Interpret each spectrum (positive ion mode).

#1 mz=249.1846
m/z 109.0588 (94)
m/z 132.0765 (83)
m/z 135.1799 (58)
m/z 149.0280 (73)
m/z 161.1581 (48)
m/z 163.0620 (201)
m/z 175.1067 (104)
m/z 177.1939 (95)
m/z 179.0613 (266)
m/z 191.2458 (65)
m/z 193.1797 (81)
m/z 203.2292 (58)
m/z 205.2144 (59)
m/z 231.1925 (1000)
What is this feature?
Ion formula C16H25O2+; adduct and structure open. A better scan would help confirm this. Much of the strong signal is not assigned to this ion. Eluted at 566 s.

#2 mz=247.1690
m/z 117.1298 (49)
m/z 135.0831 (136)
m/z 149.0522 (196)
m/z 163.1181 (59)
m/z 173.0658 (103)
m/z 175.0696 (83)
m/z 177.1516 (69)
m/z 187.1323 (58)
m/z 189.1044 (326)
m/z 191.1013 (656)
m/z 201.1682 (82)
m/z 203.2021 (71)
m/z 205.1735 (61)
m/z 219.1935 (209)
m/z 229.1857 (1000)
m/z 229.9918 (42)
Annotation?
Ion formula C16H23O2+; adduct and structure open. A better scan would help confirm this. Much of the strong signal is not assigned to this ion. Eluted at 569 s.

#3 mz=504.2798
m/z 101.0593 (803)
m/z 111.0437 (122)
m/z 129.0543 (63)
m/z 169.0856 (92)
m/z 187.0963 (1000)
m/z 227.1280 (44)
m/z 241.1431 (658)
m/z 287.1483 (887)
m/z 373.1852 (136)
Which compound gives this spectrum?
Ion C24H42NO10+, likely [M+NH4]+ of C24H38O10; structure open. Eluted at 569 s.
Assigned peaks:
- 373.1852 = C18H29O8+
- 287.1483 = C14H23O6+
- 241.1431 = C13H21O4+
- 227.1280 = C12H19O4+
- 187.0963 = C9H15O4+
- 169.0856 = C9H13O3+
- 129.0543 = C6H9O3+
- 111.0437 = C6H7O2+
- 101.0593 = C5H9O2+

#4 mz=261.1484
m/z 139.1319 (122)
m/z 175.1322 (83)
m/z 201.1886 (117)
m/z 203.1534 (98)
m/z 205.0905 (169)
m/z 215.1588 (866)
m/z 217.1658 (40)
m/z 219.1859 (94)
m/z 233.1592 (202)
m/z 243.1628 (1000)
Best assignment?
Ion formula C16H21O3+; adduct and structure open. A better scan would help confirm this. Much of the strong signal is not assigned to this ion. Eluted at 571 s.

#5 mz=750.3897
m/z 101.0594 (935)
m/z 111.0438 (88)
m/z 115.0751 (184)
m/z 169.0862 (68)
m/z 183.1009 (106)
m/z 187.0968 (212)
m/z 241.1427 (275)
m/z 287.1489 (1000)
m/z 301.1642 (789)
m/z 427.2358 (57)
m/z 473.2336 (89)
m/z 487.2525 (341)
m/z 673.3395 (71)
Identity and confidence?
Ion C35H60NO16+, likely [M+NH4]+ of C35H56O16; structure open. Eluted at 571 s.
Assigned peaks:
- 673.3395 = C33H53O14+ loss of C2H7NO2
- 487.2525 = C24H39O10+
- 301.1642 = C15H25O6+
- 287.1489 = C14H23O6+
- 241.1427 = C13H21O4+
- 187.0968 = C9H15O4+
- 183.1009 = C10H15O3+
- 169.0862 = C9H13O3+
- 115.0751 = C6H11O2+
- 111.0438 = C6H7O2+
- 101.0594 = C5H9O2+

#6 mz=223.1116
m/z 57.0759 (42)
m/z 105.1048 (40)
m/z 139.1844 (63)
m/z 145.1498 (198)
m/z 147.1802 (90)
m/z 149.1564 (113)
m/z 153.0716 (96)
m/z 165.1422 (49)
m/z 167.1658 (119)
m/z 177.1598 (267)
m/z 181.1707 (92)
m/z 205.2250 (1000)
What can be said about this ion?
Ion formula C16H15O+; adduct and structure open. A better scan would help confirm this. Much of the strong signal is not assigned to this ion. Eluted at 579 s.

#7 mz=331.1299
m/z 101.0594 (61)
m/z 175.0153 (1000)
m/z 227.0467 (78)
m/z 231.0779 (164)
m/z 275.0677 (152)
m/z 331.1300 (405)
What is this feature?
Best ion formula, uncertain: C15H24O6P+. Eluted at 579 s.
Chance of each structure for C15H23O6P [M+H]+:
- CCCCOP(=O)(OCC1(CO)COC1)Oc1ccccc1 (in silico) (15%)
- none of these (85%)
Assigned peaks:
- 331.1300 = C15H24O6P+ (precursor)
- 275.0677 = C11H16O6P+ loss of C4H8
- 231.0779 = C10H16O4P+
- 227.0467 = C10H12O4P+
- 175.0153 = C6H8O4P+
- 101.0594 = C5H9O2+

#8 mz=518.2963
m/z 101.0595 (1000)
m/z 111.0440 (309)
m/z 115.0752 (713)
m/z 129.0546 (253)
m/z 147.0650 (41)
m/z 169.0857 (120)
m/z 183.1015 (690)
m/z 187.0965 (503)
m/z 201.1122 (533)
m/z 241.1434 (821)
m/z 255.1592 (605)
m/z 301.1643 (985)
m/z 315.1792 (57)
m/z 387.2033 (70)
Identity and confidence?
Ion C25H44NO10+, likely [M+NH4]+ of C25H40O10; structure open. Eluted at 589 s.
Assigned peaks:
- 315.1792 = C16H27O6+
- 301.1643 = C15H25O6+
- 255.1592 = C14H23O4+
- 241.1434 = C13H21O4+
- 201.1122 = C10H17O4+
- 187.0965 = C9H15O4+
- 183.1015 = C10H15O3+
- 169.0857 = C9H13O3+
- 147.0650 = C6H11O4+
- 129.0546 = C6H9O3+
- 115.0752 = C6H11O2+
- 111.0440 = C6H7O2+
- 101.0595 = C5H9O2+

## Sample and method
Organism or sample type: Homo sapiens
Instrument: LTQ Orbitrap Velos
Sample: material: primary lung fibroblasts; method: lipidomics LC-MS/MS, positive mode, HSS T3, LTQ Orbitrap Velos; treatment: icMERS-CoV infection; time: 48 h
Project: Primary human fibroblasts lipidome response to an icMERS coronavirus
